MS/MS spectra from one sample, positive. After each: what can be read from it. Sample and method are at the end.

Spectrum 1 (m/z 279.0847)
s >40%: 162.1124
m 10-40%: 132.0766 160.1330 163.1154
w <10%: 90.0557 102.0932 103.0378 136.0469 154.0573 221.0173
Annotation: Tentative composition C10H16KN4O3+. This ion alone may not settle the call. Observed at 14 s.

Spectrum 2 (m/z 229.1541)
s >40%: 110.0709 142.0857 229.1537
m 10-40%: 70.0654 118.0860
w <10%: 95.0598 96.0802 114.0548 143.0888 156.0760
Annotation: [M]+ of C11H21N2O3, probably Tmap, CC(C(=O)N1CCCC1C(=O)[O-])[N+](C)(C)C. Estimated probability 0.77. Observed at 15 s.
Candidates for C11H20N2O3 [M]+, with the chance of each: 0.77 Tmap, CC(C(=O)N1CCCC1C(=O)[O-])[N+](C)(C)C; 0.23 none of these
Assigned peaks: m/z 70.0654 C4H8N+ pyrrolinium (proline/pyrrolidine immonium); m/z 95.0598 C5H7N2+; m/z 96.0802 C6H10N+; m/z 114.0548 C5H8NO2+; m/z 118.0860 C5H12NO2+; m/z 142.0857 C7H12NO2+ (loss of C4H9NO); m/z 229.1537 precursor

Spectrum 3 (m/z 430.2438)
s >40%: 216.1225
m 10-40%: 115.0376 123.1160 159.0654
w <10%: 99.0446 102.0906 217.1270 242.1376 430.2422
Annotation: [M+H]+ of C21H35NO8, probably COC(=O)CCC(=O)OCCN1C(C)(C)CC(OC(=O)CCC(=O)OC)CC1(C)C. Estimated probability 0.78. Observed at 234 s.
Candidates for C21H35NO8 [M+H]+, with the chance of each: 0.78 COC(=O)CCC(=O)OCCN1C(C)(C)CC(OC(=O)CCC(=O)OC)CC1(C)C; 0.22 none of these
Assigned peaks: m/z 99.0446 C5H7O2+; m/z 102.0906 C5H12NO+; m/z 115.0376 C5H7O3+ from *C(=O)CCC(=O)OC; m/z 123.1160 C9H15+; m/z 159.0654 C7H11O4+ from *CCOC(=O)CCC(=O)OC; m/z 216.1225 C10H18NO4+; m/z 242.1376 C12H20NO4+; m/z 430.2422 precursor

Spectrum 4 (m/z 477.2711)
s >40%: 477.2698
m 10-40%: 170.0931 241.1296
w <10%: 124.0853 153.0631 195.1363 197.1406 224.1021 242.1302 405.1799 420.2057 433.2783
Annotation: Likely formula C24H36N4O6 ([M+H]+, ion C24H37N4O6+). Estimated probability 0.73. Observed at 256 s.
Assigned peaks: m/z 224.1021 C10H14N3O3+; m/z 241.1296 C10H17N4O3+; m/z 433.2783 C23H37N4O4+ (loss of CO2); m/z 477.2698 precursor

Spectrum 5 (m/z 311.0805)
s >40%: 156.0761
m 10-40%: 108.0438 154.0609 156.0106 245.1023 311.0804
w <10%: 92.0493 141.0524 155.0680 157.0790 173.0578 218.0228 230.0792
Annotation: [M+H]+ of C12H14N4O4S, probably Sulfadimethoxine, COc1cc(NS(=O)(=O)c2ccc(N)cc2)nc(OC)n1. Estimated probability 0.79. Observed at 259 s.
Candidates for C12H14N4O4S [M+H]+, with the chance of each: 0.79 Sulfadimethoxine, COc1cc(NS(=O)(=O)c2ccc(N)cc2)nc(OC)n1; 0.09 sulphamoprine, COc1cc(OC)nc(NS(=O)(=O)c2ccc(N)cc2)n1; 0.05 Sulfadoxine, COc1ncnc(NS(=O)(=O)c2ccc(N)cc2)c1OC; 0.07 none of these
Assigned peaks: m/z 92.0493 C6H6N+ from *c1ccc(N)cc1; m/z 108.0438 C6H6NO+; m/z 154.0609 C6H8N3O2+ from *Nc1cc(OC)nc(OC)n1; m/z 156.0106 C6H6NO2S+ from *S(=O)(=O)c1ccc(N)cc1; m/z 156.0761 C6H10N3O2+ from *Nc1cc(OC)nc(OC)n1; m/z 218.0228 C6H8N3O4S+ from *S(=O)(=O)Nc1cc(OC)nc(OC)n1; m/z 245.1023 C12H13N4O2+ (loss of H2O2S); m/z 311.0804 precursor

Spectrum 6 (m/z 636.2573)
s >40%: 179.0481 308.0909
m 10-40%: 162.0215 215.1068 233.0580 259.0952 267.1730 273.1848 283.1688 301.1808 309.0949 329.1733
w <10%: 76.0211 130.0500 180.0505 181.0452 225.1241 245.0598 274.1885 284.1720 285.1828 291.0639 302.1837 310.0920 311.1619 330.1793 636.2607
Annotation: Tentative composition C30H42N3O10S+. Estimated probability 0.69. Observed at 276 s.
Candidates for C30H41N3O10S [M+H]+, with the chance of each: 0.07 CC(C)c1cc2c(c(O)c1O)C13CCCC(C)(C)C1C(OC3=O)C2SCC(NC(=O)CCC(N)C(=O)O)C(=O)NCC(=O)O (in silico); 0.04 CC(C)c1cc2c(c(O)c1O)C13CCCC(C)(C)C1C(SCC(NC(=O)CCC(N)C(=O)O)C(=O)NCC(=O)O)C2OC3=O (in silico); 0.89 none of these
Assigned peaks: m/z 76.0211 C2H6NS+; m/z 130.0500 C5H8NO3+; m/z 162.0215 C5H8NO3S+; m/z 181.0452 C4H9N2O6+; m/z 215.1068 C14H15O2+; m/z 225.1241 C11H17N2O3+; m/z 273.1848 C18H25O2+; m/z 310.0920 C14H16NO7+; m/z 636.2607 precursor

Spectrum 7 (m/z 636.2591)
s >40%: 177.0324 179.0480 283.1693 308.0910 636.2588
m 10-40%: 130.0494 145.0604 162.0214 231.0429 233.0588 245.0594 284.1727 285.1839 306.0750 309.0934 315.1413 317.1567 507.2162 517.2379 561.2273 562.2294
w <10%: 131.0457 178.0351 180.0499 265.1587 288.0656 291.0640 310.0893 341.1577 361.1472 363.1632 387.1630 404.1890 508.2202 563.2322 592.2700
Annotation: Tentative composition C30H42N3O10S+. Estimated probability 0.69. Observed at 296 s.
Assigned peaks: m/z 130.0494 C5H8NO3+; m/z 131.0457 C4H7N2O3+; m/z 145.0604 C5H9N2O3+; m/z 162.0214 C5H8NO3S+; m/z 285.1839 C19H25O2+; m/z 507.2162 C25H35N2O7S+; m/z 517.2379 C27H37N2O6S+; m/z 561.2273 C28H37N2O8S+ (loss of C2H5NO2); m/z 592.2700 C29H42N3O8S+ (loss of CO2); m/z 636.2588 precursor

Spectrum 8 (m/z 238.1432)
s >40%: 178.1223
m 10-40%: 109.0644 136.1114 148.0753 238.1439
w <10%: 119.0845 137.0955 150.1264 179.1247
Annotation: Likely formula C13H19NO3 ([M+H]+, ion C13H20NO3+). Estimated probability 0.86. Observed at 323 s.
Assigned peaks: m/z 109.0644 C7H9O+; m/z 119.0845 C9H11+; m/z 136.1114 C9H14N+; m/z 137.0955 C9H13O+; m/z 148.0753 C9H10NO+ (loss of C4H10O2); m/z 150.1264 C10H16N+ (loss of C3H4O3); m/z 178.1223 C11H16NO+ (loss of C2H4O2); m/z 238.1439 precursor

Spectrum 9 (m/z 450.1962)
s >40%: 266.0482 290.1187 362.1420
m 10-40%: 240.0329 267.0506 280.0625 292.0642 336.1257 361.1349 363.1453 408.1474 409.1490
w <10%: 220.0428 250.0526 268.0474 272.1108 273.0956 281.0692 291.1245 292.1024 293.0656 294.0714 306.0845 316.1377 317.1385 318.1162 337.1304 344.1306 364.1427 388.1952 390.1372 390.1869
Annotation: Tentative composition C23H32NO6S+. Estimated probability 0.75. Observed at 352 s.
Assigned peaks: m/z 220.0428 C11H10NO2S+; m/z 240.0329 C10H10NO4S+; m/z 250.0526 C12H12NO3S+; m/z 266.0482 C12H12NO4S+; m/z 273.0956 C16H17O2S+; m/z 280.0625 C13H14NO4S+; m/z 290.1187 C16H20NO2S+; m/z 292.0642 C14H14NO4S+; m/z 316.1377 C18H22NO2S+; m/z 318.1162 C17H20NO3S+; m/z 336.1257 C17H22NO4S+; m/z 344.1306 C19H22NO3S+; m/z 361.1349 C19H23NO4S+•; m/z 362.1420 C19H24NO4S+ (loss of C4H8O2); m/z 388.1952 C22H30NO3S+ (loss of CH2O3); m/z 390.1372 C20H24NO5S+ (loss of C3H8O); m/z 408.1474 C20H26NO6S+ (loss of C3H6)

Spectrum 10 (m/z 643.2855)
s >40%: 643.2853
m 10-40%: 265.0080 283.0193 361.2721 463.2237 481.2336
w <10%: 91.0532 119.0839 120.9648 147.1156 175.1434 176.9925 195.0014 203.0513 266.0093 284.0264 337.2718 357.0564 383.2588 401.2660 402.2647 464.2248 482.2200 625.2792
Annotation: Tentatively the lipid LPI 20:4 (C29H49O12P, [M+Na]+). Estimated probability 0.57. Observed at 393 s.
Assigned peaks: m/z 91.0532 C7H7+; m/z 147.1156 C11H15+; m/z 176.9925 C3H7NaO5P+; m/z 195.0014 C3H9NaO6P+; m/z 203.0513 C6H12NaO6+; m/z 265.0080 C6H11NaO8P+; m/z 383.2588 C25H35O3+; m/z 463.2237 C23H37NaO6P+; m/z 643.2853 precursor

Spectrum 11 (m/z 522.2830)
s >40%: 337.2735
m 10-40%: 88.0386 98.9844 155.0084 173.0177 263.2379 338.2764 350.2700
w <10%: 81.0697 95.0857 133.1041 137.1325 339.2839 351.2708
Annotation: Likely the lipid LPS 18:2 (C24H44NO9P, [M+H]+). Estimated probability 0.72. Observed at 398 s.
Assigned peaks: m/z 81.0697 C6H9+; m/z 88.0386 C3H6NO2+; m/z 95.0857 C7H11+; m/z 98.9844 H4O4P+; m/z 137.1325 C10H17+; m/z 263.2379 C18H31O+; m/z 337.2735 C21H37O3+; m/z 350.2700 C21H36NO3+

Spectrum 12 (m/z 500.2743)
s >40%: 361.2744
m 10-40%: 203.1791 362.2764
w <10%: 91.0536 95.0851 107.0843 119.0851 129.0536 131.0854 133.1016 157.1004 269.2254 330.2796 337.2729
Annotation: Likely the lipid LPE 18:2 (C23H44NO7P, [M+Na]+). A better scan would help confirm this. Estimated probability 0.84. Observed at 400 s.
Assigned peaks: m/z 91.0536 C7H7+; m/z 95.0851 C7H11+; m/z 107.0843 C8H11+; m/z 119.0851 C9H11+; m/z 129.0536 C6H9O3+; m/z 131.0854 C10H11+; m/z 133.1016 C10H13+; m/z 157.1004 C12H13+; m/z 203.1791 C15H23+; m/z 269.2254 C20H29+; m/z 330.2796 C22H36NO+; m/z 337.2729 C21H37O3+

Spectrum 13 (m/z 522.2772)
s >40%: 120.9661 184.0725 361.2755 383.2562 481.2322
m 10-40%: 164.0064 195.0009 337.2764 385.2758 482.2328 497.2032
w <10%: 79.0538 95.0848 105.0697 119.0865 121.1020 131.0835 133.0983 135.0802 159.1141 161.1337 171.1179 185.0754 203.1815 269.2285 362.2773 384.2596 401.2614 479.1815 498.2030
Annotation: Small ions: 121.1020 C9H13+, 105.0697 C8H9+, 95.0848 C7H11+. No confident formula. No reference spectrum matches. Observed at 400 s.

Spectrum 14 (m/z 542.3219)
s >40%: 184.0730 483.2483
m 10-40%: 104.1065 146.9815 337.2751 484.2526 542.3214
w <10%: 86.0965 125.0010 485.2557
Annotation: Likely the lipid LPC 18:2 (C26H50NO7P, [M+Na]+). Estimated probability 0.81. Observed at 408 s.
Assigned peaks: m/z 86.0965 C5H12N+; m/z 104.1065 C5H14NO+; m/z 146.9815 C2H5NaO4P+; m/z 483.2483 C23H41NaO7P+ (loss of C3H9N); m/z 542.3214 precursor

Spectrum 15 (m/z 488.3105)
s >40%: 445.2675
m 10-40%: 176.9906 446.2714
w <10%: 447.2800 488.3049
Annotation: Tentatively the lipid LPE O-18:1 (C23H48NO6P, [M+Na]+). A better scan would help confirm this. Estimated probability 0.66. Observed at 466 s.
Assigned peaks: m/z 176.9906 C3H7NaO5P+; m/z 445.2675 C21H43NaO6P+ (loss of C2H5N); m/z 488.3049 precursor

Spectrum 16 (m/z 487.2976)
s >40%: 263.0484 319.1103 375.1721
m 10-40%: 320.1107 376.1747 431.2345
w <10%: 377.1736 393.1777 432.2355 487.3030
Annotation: Tentatively CC(C)(C)c1cc2c(c(C(C)(C)C)c1)OP(=O)(O)Oc1c(cc(C(C)(C)C)cc1C(C)(C)C)C2 (C29H43O4P, [M+H]+). Estimated probability 0.53. Observed at 480 s.
Candidates for C29H43O4P [M+H]+, with the chance of each: 0.53 CC(C)(C)c1cc2c(c(C(C)(C)C)c1)OP(=O)(O)Oc1c(cc(C(C)(C)C)cc1C(C)(C)C)C2; 0.04 CC(C)(C)c1ccc2c(C(C)(C)C)c1Cc1c(C(C)(C)C)ccc(c1C(C)(C)C)OP(=O)(O)O2; 0.04 COP1(=O)Oc2c(cc(C(C)(C)C)cc2C(C)(C)C)-c2cc(C(C)(C)C)cc(C(C)(C)C)c2O1; 0.04 CC(C)(C)c1cc2c(c(C(C)(C)C)c1)Cc1c(cc(C(C)(C)C)cc1C(C)(C)C)OP(=O)(O)O2; 0.35 none of these
Assigned peaks: m/z 319.1103 C17H20O4P+; m/z 375.1721 C21H28O4P+; m/z 431.2345 C25H36O4P+ (loss of C4H8)

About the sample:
Source given for the study: food metagenome
Instrument: maXis
Extract: ethanol
Material: turkey
Method: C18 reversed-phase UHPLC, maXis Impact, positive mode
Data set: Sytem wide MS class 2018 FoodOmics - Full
